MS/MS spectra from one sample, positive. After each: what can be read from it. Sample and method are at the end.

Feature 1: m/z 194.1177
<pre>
58.0655|17 C3H8N+
74.9931|4
75.9324|4
107.0493|11 C7H7O+ loss of C4H9NO
135.0443|72 C8H7O2+ loss of C3H9N
194.1177|100 C11H16NO2+ precursor
</pre>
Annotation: Ion C11H16NO2+, likely [M]+ of C11H16NO2; structure open. Confidence 0.88. Retention 872 s.
Possible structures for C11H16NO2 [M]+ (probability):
  (4-carboxyphenyl)methyl-trimethylazanium, C[N+](C)(C)Cc1ccc(C(=O)O)cc1 52%
  (3-carboxyphenyl)methyl-trimethylazanium, C[N+](C)(C)Cc1cccc(C(=O)O)c1 6%
  something else 42%

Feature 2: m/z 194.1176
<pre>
58.0656|14 C3H8N+
107.0494|21 C7H7O+ loss of C4H9NO
130.0171|5
135.0442|63 C8H7O2+ loss of C3H9N
194.1178|100 C11H16NO2+ precursor
</pre>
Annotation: Ion C11H16NO2+, likely [M]+ of C11H16NO2; structure open. Confidence 0.87. Retention 880 s.
Possible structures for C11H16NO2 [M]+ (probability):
  (4-carboxyphenyl)methyl-trimethylazanium, C[N+](C)(C)Cc1ccc(C(=O)O)cc1 52%
  (3-carboxyphenyl)methyl-trimethylazanium, C[N+](C)(C)Cc1cccc(C(=O)O)c1 6%
  something else 42%

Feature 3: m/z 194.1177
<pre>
58.0656|19 C3H8N+
107.0494|21 C7H7O+ loss of C4H9NO
130.0170|5
135.0442|69 C8H7O2+ loss of C3H9N
194.1180|100 C11H16NO2+ precursor
</pre>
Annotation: Ion C11H16NO2+, likely [M]+ of C11H16NO2; structure open. Confidence 0.88. Retention 888 s.
Possible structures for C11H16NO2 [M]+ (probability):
  (4-carboxyphenyl)methyl-trimethylazanium, C[N+](C)(C)Cc1ccc(C(=O)O)cc1 52%
  (3-carboxyphenyl)methyl-trimethylazanium, C[N+](C)(C)Cc1cccc(C(=O)O)c1 6%
  something else 42%

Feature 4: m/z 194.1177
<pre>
58.0656|14 C3H8N+
107.0493|20 C7H7O+ loss of C4H9NO
130.0173|3
135.0442|65 C8H7O2+ loss of C3H9N
194.1178|100 C11H16NO2+ precursor
</pre>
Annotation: Ion C11H16NO2+, likely [M]+ of C11H16NO2; structure open. Confidence 0.88. Retention 905 s.
Possible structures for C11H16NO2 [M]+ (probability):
  (4-carboxyphenyl)methyl-trimethylazanium, C[N+](C)(C)Cc1ccc(C(=O)O)cc1 52%
  (3-carboxyphenyl)methyl-trimethylazanium, C[N+](C)(C)Cc1cccc(C(=O)O)c1 6%
  something else 42%

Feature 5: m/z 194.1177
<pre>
58.0656|16 C3H8N+
107.0493|18 C7H7O+ loss of C4H9NO
130.0171|3
135.0442|56 C8H7O2+ loss of C3H9N
194.1179|100 C11H16NO2+ precursor
</pre>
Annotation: Ion C11H16NO2+, likely [M]+ of C11H16NO2; structure open. Confidence 0.88. Retention 914 s.
Possible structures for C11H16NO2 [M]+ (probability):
  (4-carboxyphenyl)methyl-trimethylazanium, C[N+](C)(C)Cc1ccc(C(=O)O)cc1 52%
  (3-carboxyphenyl)methyl-trimethylazanium, C[N+](C)(C)Cc1cccc(C(=O)O)c1 6%
  something else 42%

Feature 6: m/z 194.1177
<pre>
58.0655|17 C3H8N+
107.0494|23 C7H7O+ loss of C4H9NO
130.0168|5
135.0442|66 C8H7O2+ loss of C3H9N
194.1178|100 C11H16NO2+ precursor
</pre>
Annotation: Ion C11H16NO2+, likely [M]+ of C11H16NO2; structure open. Confidence 0.88. Retention 930 s.
Possible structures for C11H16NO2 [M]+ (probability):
  (4-carboxyphenyl)methyl-trimethylazanium, C[N+](C)(C)Cc1ccc(C(=O)O)cc1 52%
  (3-carboxyphenyl)methyl-trimethylazanium, C[N+](C)(C)Cc1cccc(C(=O)O)c1 6%
  something else 42%

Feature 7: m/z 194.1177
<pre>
58.0655|14 C3H8N+
107.0493|21 C7H7O+ loss of C4H9NO
130.0171|5
135.0442|59 C8H7O2+ loss of C3H9N
194.1178|100 C11H16NO2+ precursor
</pre>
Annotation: Ion C11H16NO2+, likely [M]+ of C11H16NO2; structure open. Confidence 0.87. Retention 939 s.
Possible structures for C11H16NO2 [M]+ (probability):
  (4-carboxyphenyl)methyl-trimethylazanium, C[N+](C)(C)Cc1ccc(C(=O)O)cc1 52%
  (3-carboxyphenyl)methyl-trimethylazanium, C[N+](C)(C)Cc1cccc(C(=O)O)c1 6%
  something else 42%

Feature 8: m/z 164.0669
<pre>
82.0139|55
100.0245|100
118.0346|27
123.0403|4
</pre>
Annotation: Reads as magnesium adduct ion (MgC6H10N3O+). Confidence 0.82. Retention 940 s.

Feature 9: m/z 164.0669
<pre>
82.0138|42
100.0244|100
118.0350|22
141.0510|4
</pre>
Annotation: Reads as magnesium adduct ion (MgC6H10N3O+). Confidence 0.56. Retention 949 s.

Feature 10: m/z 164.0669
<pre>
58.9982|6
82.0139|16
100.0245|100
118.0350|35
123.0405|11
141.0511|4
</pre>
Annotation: Reads as magnesium adduct ion (MgC6H10N3O+). Confidence 0.56. Retention 958 s.

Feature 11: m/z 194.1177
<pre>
58.0655|15 C3H8N+
107.0494|20 C7H7O+ loss of C4H9NO
130.0170|6
135.0441|56 C8H7O2+ loss of C3H9N
194.1178|100 C11H16NO2+ precursor
</pre>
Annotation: Ion C11H16NO2+, likely [M]+ of C11H16NO2; structure open. Confidence 0.87. Retention 964 s.
Possible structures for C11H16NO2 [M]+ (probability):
  (4-carboxyphenyl)methyl-trimethylazanium, C[N+](C)(C)Cc1ccc(C(=O)O)cc1 52%
  (3-carboxyphenyl)methyl-trimethylazanium, C[N+](C)(C)Cc1cccc(C(=O)O)c1 6%
  something else 42%

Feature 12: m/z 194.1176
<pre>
58.0656|13 C3H8N+
107.0492|21 C7H7O+ loss of C4H9NO
130.0168|5
135.0442|56 C8H7O2+ loss of C3H9N
194.1178|100 C11H16NO2+ precursor
</pre>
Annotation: Ion C11H16NO2+, likely [M]+ of C11H16NO2; structure open. Confidence 0.87. Retention 973 s.
Possible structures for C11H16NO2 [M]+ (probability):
  (4-carboxyphenyl)methyl-trimethylazanium, C[N+](C)(C)Cc1ccc(C(=O)O)cc1 52%
  (3-carboxyphenyl)methyl-trimethylazanium, C[N+](C)(C)Cc1cccc(C(=O)O)c1 6%
  something else 42%

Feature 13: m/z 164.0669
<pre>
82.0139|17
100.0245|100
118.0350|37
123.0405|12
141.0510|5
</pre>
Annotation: Reads as magnesium adduct ion (MgC6H10N3O+). Confidence 0.56. Retention 974 s.

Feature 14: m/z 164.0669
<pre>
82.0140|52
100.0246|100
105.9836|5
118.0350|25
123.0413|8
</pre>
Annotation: Reads as magnesium adduct ion (MgC6H10N3O+). Confidence 0.56. Retention 984 s.

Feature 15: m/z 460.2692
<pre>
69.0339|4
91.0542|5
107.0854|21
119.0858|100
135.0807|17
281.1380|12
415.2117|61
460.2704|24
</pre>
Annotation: Losses from the precursor: C2H7N to 415.2117. Candidate ion formulas, none certain: C26H38NO6+, score 0.74. Under C26H38NO6+: fragment formulas: 415.2117 C24H31O6+, 135.0807 C9H11O+, 119.0858 C9H11+, 107.0854 C8H11+, 91.0542 C7H7+, 69.0339 C4H5O+. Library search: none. Retention 1032 s.

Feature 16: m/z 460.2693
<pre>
69.0337|5 C4H5O+
91.0545|8 C7H7+
107.0857|25 C8H11+
119.0858|100 C9H11+
135.0807|18 C9H11O+
281.1385|11 C15H21O5+
415.2119|48 C24H31O6+ loss of C2H7N
460.2695|31 C26H38NO6+ precursor
</pre>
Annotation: Tentative composition C26H38NO6+. A better scan would help confirm this. Confidence 0.73. Retention 1045 s.

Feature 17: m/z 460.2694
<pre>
91.0544|4 C7H7+
107.0857|21 C8H11+
119.0857|100 C9H11+
135.0808|17 C9H11O+
281.1386|10 C15H21O5+
415.2122|65 C24H31O6+ loss of C2H7N
460.2685|23 C26H38NO6+ precursor
</pre>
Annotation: Tentative composition C26H38NO6+. A better scan would help confirm this. Confidence 0.71. Retention 1053 s.

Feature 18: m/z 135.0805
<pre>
57.0660|5
91.0543|28 C7H7+ loss of C2H4O
105.0699|8 C8H9+ loss of CH2O
107.0857|100 C8H11+ loss of CO
119.0610|7
135.0807|12 C9H11O+ precursor
</pre>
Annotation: Ion C9H11O+, likely [M+H]+ of C9H10O; structure open. Likely class: Benzene and substituted derivatives. Confidence 0.86. Retention 1057 s.
Possible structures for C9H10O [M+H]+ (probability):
  3,4-Dimethylbenzaldehyde, Cc1ccc(C=O)cc1C 15%
  2,4-Dimethylbenzaldehyde, Cc1ccc(C=O)c(C)c1 7%
  3,5-Dimethylbenzaldehyde, Cc1cc(C)cc(C=O)c1 4%
  something else 74%

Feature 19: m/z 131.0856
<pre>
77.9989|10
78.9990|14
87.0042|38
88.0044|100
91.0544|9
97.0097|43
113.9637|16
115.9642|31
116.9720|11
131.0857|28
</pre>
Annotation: Tentative composition C10H11+. Much of the strong signal is not assigned to this ion. Retention 1100 s.

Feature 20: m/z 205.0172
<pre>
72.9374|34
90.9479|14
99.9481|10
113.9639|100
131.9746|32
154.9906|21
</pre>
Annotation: Reads as inorganic or metal-containing ion. Confidence 0.80. Retention 1105 s.

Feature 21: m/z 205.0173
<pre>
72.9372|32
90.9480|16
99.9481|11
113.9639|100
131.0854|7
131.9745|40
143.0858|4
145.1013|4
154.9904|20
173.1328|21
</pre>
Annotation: Reads as inorganic or metal-containing ion. Confidence 0.80. Retention 1114 s.

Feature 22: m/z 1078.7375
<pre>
84.0446|7 C4H6NO+
86.0965|25 C5H12N+
179.9908|4
699.4650|20
1078.7432|100 C56H100N7O13+ precursor
</pre>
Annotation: Ion C56H100N7O13+, likely [M+H]+ of C56H99N7O13; structure open. A better scan would help confirm this. Confidence 0.80. Retention 1120 s.
Possible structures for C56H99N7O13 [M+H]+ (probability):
  pumilacidin C, CCC(C)C1NC(=O)C(CC(C)C)NC(=O)C(CC(=O)O)NC(=O)C(CC(C)C)NC(=O)C(CC(C)C)NC(=O)C(CC(C)C)NC(=O)C(CCC(=O)O)NC(=O)CC(CCCCCCCCCCCC(C)C)OC1=O 29%
  CCC(C)C1NC(=O)C(CC(C)C)NC(=O)C(CC(C)C)NC(=O)C(CCC(=O)O)NC(=O)CC(CCCCCCCCCCCC(C)C)OC(=O)C(C(C)CC)NC(=O)C(CC(C)C)NC(=O)C(CC(=O)O)NC1=O (in silico) 3%
  something else 68%

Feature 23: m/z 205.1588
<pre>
57.0703|4 C4H9+
65.0388|6 C5H5+
91.0544|11 C7H7+
105.0702|5 C8H9+
113.9637|13
119.0856|6 C9H11+ loss of C5H10O
121.0283|10
121.0396|4
129.0695|8
131.0858|42 C10H11+ loss of C4H10O
133.1010|6 C10H13+ loss of C4H8O
143.0853|5 C11H11+ loss of C3H10O
145.1014|35 C11H13+ loss of C3H8O
149.0235|100
158.1093|4
173.1327|71 C13H17+ loss of CH4O
177.1276|6 C12H17O+ loss of C2H4
205.1583|12 C14H21O+ precursor
</pre>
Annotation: The ion is C14H21O+. A better scan would help confirm this. Confidence 0.96. Retention 1121 s.

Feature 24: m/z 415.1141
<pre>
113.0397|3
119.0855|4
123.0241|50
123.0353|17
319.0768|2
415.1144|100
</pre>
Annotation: Ion C26H17F2O3+, likely [M+H]+ of C26H16F2O3; structure open. Likely class: Benzene and substituted derivatives. Confidence 0.82. Retention 1127 s.
Possible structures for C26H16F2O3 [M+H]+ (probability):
  O=C(c1ccc(F)cc1)c1ccc(Oc2ccc(C(=O)c3ccc(F)cc3)cc2)cc1 49%
  O=C(c1ccc(Oc2ccc(C(=O)c3cccc(F)c3)cc2)cc1)c1cccc(F)c1 5%
  something else 46%

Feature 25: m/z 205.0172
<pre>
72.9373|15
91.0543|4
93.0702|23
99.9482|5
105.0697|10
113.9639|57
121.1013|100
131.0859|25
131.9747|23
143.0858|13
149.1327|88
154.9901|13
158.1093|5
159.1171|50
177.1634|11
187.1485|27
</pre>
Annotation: Reads as inorganic or metal-containing ion. A better scan would help confirm this. Confidence 0.78. Retention 1130 s.

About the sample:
Sample origin: Camellia sinensis
Instrument: Thermo Q-Exactive Focus
Material: dark tea leaves
Project: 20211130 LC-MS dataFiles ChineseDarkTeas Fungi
